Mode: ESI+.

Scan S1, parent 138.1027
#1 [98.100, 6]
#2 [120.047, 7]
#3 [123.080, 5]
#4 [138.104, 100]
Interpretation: Likely formula C7H11N3 ([M+H]+, ion C7H12N3+). Eluted at 866 s.

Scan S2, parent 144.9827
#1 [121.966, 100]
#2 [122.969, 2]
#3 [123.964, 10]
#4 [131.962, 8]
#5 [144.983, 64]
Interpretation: Reads as inorganic or metal-containing ion. A better scan would help confirm this. Eluted at 866 s.

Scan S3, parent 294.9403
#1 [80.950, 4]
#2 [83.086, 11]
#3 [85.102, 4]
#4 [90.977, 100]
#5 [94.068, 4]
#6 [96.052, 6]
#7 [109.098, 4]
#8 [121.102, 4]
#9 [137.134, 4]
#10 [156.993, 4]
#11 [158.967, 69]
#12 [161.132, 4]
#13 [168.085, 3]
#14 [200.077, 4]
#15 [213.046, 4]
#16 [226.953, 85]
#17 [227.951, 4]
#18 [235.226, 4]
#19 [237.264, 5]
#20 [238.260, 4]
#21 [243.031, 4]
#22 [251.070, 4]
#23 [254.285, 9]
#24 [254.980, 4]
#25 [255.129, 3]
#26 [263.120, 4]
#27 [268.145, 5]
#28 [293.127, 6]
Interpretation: Reads as salt cluster ion (C4O4F6Na3+). Eluted at 870 s.

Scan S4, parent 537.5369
#1 [281.296, 20] C18H37N2+
#2 [282.280, 100] C18H36NO+
#3 [283.282, 12]
#4 [284.284, 2]
#5 [299.308, 18] C18H39N2O+
#6 [300.311, 7]
#7 [537.536, 51] precursor
Interpretation: [M+H]+ of C34H68N2O2; a weak lead is N-[2-(hexadecanoylamino)ethyl]hexadecanamide, CCCCCCCCCCCCCCCC(=O)NCCNC(=O)CCCCCCCCCCCCCCC or something close to it. Likely class: Fatty Acyls. Eluted at 856 s.
Structure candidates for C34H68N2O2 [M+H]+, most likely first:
N-[2-(hexadecanoylamino)ethyl]hexadecanamide, CCCCCCCCCCCCCCCC(=O)NCCNC(=O)CCCCCCCCCCCCCCC 0.68
something else 0.32

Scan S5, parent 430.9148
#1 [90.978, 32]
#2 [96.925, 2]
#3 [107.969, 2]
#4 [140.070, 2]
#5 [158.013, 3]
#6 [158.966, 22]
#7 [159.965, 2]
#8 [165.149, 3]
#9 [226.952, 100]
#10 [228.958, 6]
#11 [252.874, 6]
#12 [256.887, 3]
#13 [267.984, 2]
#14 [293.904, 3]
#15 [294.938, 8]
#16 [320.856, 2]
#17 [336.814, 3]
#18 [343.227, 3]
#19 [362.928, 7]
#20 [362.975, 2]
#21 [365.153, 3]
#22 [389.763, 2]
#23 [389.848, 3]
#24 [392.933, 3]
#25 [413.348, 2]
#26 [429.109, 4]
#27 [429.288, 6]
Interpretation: Reads as inorganic or metal-containing ion. Eluted at 869 s.

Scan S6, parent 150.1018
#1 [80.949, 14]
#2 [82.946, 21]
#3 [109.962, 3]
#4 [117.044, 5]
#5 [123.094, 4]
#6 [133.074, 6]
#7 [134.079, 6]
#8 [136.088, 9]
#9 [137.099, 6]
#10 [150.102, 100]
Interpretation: Best ion formula, uncertain: C8H12N3+. A better scan would help confirm this. Eluted at 859 s.

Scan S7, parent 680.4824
#1 [107.967, 7]
#2 [148.990, 6]
#3 [184.891, 7]
#4 [226.955, 12]
#5 [227.020, 8]
#6 [251.053, 15]
#7 [327.073, 20]
#8 [345.091, 7]
#9 [383.141, 10] C22H24O4P+
#10 [384.144, 10]
#11 [439.207, 24] C26H32O4P+
#12 [495.262, 65]
#13 [496.273, 37]
#14 [497.268, 8]
#15 [516.932, 6]
#16 [551.329, 71] C34H48O4P+ (loss of C8H19N)
#17 [552.327, 36] C33H47NO4P+ (loss of C9H20)
#18 [553.332, 14]
#19 [573.365, 6]
#20 [607.390, 45] C38H56O4P+ (loss of C4H11N)
#21 [608.389, 6] C37H55NO4P+ (loss of C5H12)
#22 [608.415, 7]
#23 [609.401, 6]
#24 [663.461, 100] C42H64O4P+ (loss of NH3)
#25 [664.457, 70] C41H63NO4P+ (loss of CH4)
#26 [665.464, 19]
#27 [677.351, 6]
#28 [677.409, 9]
Interpretation: Best ion formula, uncertain: C42H67NO4P+. Likely class: Organic phosphoric acids and derivatives. Eluted at 862 s.

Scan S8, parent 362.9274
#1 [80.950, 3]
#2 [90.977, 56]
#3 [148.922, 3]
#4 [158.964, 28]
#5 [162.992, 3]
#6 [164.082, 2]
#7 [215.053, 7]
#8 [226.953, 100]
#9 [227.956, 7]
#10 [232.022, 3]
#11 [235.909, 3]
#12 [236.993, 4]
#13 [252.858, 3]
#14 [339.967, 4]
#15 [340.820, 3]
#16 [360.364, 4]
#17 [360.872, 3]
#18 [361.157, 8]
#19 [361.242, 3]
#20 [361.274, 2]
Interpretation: Reads as inorganic or metal-containing ion. Eluted at 869 s.

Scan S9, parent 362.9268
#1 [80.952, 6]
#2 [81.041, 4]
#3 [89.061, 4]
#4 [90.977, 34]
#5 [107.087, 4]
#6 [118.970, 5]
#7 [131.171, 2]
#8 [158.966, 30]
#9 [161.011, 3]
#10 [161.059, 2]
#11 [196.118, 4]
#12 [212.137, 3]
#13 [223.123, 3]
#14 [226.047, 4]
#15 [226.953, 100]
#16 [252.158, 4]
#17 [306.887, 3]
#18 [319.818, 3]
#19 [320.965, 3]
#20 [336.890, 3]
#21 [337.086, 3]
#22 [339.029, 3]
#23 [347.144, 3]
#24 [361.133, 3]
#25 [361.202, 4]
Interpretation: Reads as inorganic or metal-containing ion. Eluted at 870 s.

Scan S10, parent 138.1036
#1 [82.065, 10] C5H8N+ (loss of C2H4N2)
#2 [97.075, 8] C5H9N2+ (loss of C2H3N)
#3 [111.055, 6]
#4 [138.104, 100] precursor
Interpretation: Best ion formula, uncertain: C7H12N3+. A better scan would help confirm this. Eluted at 864 s.

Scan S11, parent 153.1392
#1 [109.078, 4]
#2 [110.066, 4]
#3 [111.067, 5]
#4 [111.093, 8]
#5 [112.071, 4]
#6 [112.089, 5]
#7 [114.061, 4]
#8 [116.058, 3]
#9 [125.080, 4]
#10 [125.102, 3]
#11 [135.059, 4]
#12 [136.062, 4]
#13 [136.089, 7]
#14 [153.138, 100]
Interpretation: Ion formula C9H17N2+; adduct and structure open. A better scan would help confirm this. Eluted at 869 s.

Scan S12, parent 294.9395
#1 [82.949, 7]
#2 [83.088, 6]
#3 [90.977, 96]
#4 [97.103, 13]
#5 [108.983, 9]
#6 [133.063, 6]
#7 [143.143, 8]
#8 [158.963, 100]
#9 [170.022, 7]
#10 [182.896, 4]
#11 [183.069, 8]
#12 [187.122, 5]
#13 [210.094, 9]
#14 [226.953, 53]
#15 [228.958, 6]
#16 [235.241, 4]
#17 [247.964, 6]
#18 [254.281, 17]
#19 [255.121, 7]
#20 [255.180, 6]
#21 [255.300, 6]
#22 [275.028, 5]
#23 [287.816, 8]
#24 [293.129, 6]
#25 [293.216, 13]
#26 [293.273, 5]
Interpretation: Reads as inorganic or metal-containing ion. Eluted at 866 s.

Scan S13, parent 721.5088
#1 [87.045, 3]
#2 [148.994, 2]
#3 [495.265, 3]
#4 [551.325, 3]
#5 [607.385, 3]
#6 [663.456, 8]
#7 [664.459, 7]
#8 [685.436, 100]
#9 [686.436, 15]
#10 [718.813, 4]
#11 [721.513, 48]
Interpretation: Best ion formula, uncertain: C44H70N2O4P+. This ion alone may not settle the call. Some main peaks are unassigned, so the spectrum may be mixed. Eluted at 860 s.

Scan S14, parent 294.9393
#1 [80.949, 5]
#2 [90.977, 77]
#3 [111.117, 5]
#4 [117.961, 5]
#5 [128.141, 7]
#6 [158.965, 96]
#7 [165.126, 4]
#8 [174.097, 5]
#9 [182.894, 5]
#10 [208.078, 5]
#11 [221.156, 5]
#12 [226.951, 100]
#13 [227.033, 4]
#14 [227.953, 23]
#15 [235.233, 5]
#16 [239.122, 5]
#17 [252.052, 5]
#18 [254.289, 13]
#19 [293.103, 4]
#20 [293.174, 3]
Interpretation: Reads as salt cluster ion (C4O4F6Na3+). Eluted at 863 s.

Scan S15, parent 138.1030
#1 [95.060, 2] C5H7N2+ (loss of C2H5N)
#2 [111.054, 5]
#3 [122.086, 4]
#4 [138.103, 100] precursor
Interpretation: Best ion formula, uncertain: C7H12N3+. Eluted at 863 s.
Structure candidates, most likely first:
2-propylpyrazin-1-ium-1-amine, CCCc1cncc[n+]1N as [M]+ 0.26
1-(1,4-diazepin-1-yl)ethanamine, CC(N)N1C=CC=NC=C1 as [M+H]+ 0.05
2-prop-2-enyl-2H-pyrimidin-1-amine, C=CCC1N=CC=CN1N as [M+H]+ 0.03
something else 0.66

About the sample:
Source: Citrus sinensis
MS platform: maXis 4G
Preparation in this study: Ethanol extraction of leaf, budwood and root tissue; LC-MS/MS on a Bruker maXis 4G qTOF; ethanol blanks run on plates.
Extract: ethanol
Disease rating: 4
Health: Sick
Strain: Ruby Red scion
Genotype: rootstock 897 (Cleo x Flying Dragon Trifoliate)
Material: Leaf
Setting: orchard grove
Study: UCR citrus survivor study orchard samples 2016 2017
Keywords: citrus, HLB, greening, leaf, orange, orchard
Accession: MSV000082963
